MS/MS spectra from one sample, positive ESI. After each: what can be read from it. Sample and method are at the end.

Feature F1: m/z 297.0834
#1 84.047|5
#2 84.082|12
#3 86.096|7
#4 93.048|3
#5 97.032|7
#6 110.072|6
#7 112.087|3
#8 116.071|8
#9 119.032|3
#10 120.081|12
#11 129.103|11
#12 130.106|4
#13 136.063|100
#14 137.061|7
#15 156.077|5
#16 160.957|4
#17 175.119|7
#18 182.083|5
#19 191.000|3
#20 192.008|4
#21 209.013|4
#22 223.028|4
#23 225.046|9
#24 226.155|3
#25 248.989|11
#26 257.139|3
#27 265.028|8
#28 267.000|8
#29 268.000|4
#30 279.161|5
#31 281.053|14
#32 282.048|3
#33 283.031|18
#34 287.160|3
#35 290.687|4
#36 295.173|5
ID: Small ions: 129.103 C6H13N2O+, 120.081 C8H10N+, 116.071 C5H10NO2+, 86.096 C5H12N+. Eluted at 1.0 min.

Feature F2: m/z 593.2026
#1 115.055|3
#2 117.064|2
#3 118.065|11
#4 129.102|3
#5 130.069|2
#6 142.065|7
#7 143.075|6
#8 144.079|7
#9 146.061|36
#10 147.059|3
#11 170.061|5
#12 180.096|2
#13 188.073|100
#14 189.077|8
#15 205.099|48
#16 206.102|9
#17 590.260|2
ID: Small ions: 142.065 C10H8N+, 118.065 C8H8N+. Eluted at 1.5 min.

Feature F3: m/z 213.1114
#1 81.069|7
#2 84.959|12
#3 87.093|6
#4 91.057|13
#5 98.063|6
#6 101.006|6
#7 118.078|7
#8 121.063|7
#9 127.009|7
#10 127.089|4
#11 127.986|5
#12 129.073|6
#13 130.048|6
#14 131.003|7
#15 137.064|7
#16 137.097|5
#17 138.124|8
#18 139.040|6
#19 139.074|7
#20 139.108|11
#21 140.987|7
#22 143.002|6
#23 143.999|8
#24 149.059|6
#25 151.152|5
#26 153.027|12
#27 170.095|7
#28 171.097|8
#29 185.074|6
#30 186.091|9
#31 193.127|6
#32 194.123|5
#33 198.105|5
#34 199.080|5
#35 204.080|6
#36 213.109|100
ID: Mass differences fit C5H8O4 to 81.069. Small ions: 139.040 C7H7O3+, 137.097 C9H13O+, 81.069 C6H9+. Eluted at 2.9 min.

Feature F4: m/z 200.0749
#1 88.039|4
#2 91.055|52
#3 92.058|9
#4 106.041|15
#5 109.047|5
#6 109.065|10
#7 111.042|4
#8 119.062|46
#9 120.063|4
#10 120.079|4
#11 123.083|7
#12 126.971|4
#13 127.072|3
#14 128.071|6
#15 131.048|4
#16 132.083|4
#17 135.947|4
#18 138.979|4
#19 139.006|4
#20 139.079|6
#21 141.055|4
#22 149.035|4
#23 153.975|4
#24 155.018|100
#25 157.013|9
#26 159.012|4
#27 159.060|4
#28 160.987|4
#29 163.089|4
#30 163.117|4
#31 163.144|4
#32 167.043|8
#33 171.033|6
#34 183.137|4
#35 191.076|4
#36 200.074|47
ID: The ion is C9H14NO2S+. This scan alone may not settle the call. Some main peaks are unassigned, so the spectrum may be mixed. Eluted at 3.2 min.

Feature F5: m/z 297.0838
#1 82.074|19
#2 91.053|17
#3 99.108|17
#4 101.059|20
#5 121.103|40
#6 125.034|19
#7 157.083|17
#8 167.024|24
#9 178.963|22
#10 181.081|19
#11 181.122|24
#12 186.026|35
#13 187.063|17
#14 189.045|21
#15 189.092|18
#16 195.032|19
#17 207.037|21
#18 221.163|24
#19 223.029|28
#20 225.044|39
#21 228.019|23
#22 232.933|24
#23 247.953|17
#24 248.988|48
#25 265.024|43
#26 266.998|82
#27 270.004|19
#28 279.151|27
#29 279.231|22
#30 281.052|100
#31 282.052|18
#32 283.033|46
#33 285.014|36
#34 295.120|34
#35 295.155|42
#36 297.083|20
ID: Likely siloxane background ion. This scan alone may not settle the call. (p = 0.93). Eluted at 3.7 min.

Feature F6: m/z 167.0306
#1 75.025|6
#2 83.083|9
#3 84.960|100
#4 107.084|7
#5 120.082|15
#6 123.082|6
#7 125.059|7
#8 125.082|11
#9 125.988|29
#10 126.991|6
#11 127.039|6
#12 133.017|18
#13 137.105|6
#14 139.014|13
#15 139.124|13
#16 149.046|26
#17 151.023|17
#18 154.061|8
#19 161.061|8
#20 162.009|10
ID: Unknown. Eluted at 3.8 min.

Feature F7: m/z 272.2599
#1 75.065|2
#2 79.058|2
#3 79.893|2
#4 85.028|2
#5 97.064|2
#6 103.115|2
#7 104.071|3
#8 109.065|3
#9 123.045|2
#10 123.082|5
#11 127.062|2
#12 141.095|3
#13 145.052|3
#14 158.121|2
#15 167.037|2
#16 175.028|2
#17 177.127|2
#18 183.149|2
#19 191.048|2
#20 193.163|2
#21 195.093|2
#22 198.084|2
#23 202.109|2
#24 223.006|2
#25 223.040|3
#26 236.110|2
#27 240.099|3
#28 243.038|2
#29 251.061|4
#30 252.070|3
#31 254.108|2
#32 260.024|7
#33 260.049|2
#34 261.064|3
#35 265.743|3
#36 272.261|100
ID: Best ion formula, uncertain: C16H34NO2+. This scan alone may not settle the call. Eluted at 3.8 min.

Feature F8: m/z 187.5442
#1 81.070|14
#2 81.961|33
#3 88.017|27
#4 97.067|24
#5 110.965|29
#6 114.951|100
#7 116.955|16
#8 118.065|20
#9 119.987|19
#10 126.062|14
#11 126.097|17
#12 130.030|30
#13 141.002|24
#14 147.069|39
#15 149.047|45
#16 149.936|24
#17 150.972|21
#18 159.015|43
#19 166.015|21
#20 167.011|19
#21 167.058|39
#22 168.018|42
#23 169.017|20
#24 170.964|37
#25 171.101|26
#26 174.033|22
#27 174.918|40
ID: No confident match or formula. Eluted at 3.9 min.

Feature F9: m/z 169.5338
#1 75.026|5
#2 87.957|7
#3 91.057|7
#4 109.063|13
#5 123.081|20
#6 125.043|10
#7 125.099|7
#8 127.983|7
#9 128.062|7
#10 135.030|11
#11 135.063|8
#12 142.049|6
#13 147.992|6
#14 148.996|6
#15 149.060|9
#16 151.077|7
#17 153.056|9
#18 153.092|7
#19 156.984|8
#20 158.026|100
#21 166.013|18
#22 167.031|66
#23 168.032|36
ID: No annotation. Eluted at 4.1 min.

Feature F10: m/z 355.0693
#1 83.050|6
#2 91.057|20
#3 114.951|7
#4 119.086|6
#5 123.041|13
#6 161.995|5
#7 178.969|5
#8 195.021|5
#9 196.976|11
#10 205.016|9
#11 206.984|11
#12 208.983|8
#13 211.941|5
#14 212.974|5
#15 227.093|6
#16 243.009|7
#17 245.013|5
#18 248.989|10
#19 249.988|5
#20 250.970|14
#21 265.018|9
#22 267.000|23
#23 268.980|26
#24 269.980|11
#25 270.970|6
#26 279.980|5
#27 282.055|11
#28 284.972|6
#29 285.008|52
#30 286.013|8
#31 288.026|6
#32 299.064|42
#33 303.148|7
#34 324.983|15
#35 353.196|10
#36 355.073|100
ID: Small ions: 119.086 C9H11+, 83.050 C5H7O+. Eluted at 4.6 min.

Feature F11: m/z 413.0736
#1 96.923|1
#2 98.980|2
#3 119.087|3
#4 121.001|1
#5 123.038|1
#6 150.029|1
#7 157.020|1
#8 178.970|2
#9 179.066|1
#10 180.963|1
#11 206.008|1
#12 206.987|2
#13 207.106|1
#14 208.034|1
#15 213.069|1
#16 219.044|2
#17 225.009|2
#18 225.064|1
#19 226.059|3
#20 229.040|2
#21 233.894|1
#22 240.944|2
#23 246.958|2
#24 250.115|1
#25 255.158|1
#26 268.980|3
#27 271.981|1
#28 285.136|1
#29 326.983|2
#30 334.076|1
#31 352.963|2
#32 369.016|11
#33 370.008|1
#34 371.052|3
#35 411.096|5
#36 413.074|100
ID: Small ions: 150.029 C6H4N3O2+, 119.087 C9H11+. Eluted at 4.6 min.

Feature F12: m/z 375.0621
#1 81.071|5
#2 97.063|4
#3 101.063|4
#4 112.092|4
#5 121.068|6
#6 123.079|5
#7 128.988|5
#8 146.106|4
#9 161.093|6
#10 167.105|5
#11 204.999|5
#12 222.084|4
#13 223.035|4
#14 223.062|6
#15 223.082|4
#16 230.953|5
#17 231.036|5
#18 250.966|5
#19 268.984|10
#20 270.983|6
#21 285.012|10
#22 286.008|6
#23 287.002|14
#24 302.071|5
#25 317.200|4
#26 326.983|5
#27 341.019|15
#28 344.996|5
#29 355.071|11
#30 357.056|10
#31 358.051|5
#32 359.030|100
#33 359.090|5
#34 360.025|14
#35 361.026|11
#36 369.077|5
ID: Tentative formulas, best first: C12H15N4O8S+ (64% of fragment height). Eluted at 5.4 min.

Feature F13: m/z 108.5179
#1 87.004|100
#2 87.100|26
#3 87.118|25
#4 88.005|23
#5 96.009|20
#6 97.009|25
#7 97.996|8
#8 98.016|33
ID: Unknown. Eluted at 7.5 min.

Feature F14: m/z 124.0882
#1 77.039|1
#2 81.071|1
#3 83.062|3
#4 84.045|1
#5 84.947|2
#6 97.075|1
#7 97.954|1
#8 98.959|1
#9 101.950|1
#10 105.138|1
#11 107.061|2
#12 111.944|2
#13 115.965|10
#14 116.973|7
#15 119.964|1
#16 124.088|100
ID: Best ion formula, uncertain: C6H10N3+. Eluted at 10.0 min.

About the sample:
Species: Eggerthella lenta
Acquired on: maXis
Study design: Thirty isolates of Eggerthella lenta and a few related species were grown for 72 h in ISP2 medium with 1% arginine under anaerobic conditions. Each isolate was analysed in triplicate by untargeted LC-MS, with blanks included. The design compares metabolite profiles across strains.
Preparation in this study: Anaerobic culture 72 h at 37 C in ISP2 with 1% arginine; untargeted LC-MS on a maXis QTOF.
This injection: strain: ATCC25559; time: 72 h; setting: anaerobic, 37 C; method: maXis; medium: ISP2 with 1% arginine
Data set: UCSF E lenta cultures of 30 isolates
